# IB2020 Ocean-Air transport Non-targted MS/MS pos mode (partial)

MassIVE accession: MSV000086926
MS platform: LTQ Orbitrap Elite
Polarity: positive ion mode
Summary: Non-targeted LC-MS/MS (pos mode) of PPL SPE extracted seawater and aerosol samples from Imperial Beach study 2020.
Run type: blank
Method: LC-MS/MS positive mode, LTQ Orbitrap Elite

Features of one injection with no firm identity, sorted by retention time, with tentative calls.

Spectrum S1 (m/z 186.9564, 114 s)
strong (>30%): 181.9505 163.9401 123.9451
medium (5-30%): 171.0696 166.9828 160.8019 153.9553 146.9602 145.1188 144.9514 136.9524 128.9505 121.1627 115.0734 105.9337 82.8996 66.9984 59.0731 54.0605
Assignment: Reads as inorganic or metal-containing ion. Confidence 0.80.

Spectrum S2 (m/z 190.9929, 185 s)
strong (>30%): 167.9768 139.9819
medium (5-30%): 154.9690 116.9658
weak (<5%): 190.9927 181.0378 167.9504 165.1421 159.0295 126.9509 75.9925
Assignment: Reads as inorganic or metal-containing ion. Confidence 0.80.

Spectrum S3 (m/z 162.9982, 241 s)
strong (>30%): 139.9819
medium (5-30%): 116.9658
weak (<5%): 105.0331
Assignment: Reads as inorganic or metal-containing ion. Confidence 0.80.

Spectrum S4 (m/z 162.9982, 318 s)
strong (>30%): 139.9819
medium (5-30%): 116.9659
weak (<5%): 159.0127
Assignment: Reads as inorganic or metal-containing ion. A better scan would help confirm this. Confidence 0.78.

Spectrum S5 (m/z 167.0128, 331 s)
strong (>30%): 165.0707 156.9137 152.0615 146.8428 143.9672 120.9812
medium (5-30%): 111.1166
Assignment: Reads as inorganic or metal-containing ion. Confidence 0.65.

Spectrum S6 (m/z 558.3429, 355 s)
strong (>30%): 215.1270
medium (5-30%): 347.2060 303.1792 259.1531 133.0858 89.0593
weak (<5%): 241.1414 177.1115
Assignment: Best ion formula, uncertain: C32H48NO7+. This ion alone may not settle the call. Confidence 0.59.

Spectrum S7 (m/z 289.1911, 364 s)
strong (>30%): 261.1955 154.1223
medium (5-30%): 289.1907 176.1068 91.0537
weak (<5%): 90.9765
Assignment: Precursor loses CO to 261.1955. Peaks explained: 261.1955 C16H25N2O+, 176.1068 C11H14NO+, 154.1223 C9H16NO+, 91.0537 C7H7+. Likely formula C17H24N2O2 ([M+H]+, ion C17H25N2O2+). Confidence 0.85.

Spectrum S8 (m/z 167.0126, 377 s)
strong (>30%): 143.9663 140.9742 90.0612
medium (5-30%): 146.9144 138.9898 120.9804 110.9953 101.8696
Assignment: Reads as inorganic or metal-containing ion. Confidence 0.65.

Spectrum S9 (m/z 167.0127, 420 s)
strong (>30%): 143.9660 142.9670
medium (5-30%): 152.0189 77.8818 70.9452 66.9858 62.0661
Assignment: Reads as inorganic or metal-containing ion. Confidence 0.65.

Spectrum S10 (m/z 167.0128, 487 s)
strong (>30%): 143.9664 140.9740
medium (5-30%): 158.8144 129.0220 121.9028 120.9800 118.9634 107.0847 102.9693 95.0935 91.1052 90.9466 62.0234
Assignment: Reads as inorganic or metal-containing ion. Confidence 0.65.

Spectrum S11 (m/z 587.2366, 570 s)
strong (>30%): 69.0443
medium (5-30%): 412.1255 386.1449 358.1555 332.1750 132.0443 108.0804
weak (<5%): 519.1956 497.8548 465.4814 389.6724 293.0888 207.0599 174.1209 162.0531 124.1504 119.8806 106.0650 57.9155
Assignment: Unassigned.

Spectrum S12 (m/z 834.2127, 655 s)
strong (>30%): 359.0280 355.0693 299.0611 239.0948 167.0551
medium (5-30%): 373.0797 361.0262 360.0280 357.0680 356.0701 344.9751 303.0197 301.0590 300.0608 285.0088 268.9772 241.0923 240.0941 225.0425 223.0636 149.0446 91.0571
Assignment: Reads as siloxane background ion. Confidence 0.95.

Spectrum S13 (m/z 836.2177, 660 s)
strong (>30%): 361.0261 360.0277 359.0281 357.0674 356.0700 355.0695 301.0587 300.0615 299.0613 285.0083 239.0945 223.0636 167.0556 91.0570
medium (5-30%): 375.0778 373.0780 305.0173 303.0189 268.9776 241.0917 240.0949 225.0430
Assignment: Reads as siloxane background ion. Confidence 0.95.

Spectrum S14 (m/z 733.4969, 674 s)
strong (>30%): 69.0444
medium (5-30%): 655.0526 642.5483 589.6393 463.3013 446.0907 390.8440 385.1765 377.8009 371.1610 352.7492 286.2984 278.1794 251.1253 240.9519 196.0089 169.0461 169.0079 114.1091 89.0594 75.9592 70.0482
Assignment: Not annotated.

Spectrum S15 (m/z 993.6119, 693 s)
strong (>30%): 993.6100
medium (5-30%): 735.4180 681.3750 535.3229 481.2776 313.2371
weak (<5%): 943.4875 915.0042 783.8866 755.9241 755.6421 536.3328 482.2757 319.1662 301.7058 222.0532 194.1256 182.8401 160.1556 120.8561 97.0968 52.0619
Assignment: No annotation.

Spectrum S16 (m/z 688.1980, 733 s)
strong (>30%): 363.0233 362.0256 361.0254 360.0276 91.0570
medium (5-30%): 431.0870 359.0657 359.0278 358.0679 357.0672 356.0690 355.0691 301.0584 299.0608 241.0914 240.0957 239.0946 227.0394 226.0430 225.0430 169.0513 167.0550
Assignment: Unassigned.

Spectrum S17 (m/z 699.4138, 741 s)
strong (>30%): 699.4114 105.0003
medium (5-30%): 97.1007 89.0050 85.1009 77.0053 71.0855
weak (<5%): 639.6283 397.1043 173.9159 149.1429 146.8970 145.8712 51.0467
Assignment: No confident match or formula.

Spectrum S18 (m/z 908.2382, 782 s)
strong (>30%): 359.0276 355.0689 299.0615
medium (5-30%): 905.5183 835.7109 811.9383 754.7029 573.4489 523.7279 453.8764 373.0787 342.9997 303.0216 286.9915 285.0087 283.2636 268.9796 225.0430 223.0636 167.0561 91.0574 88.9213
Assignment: Reads as siloxane background ion. Confidence 0.95.
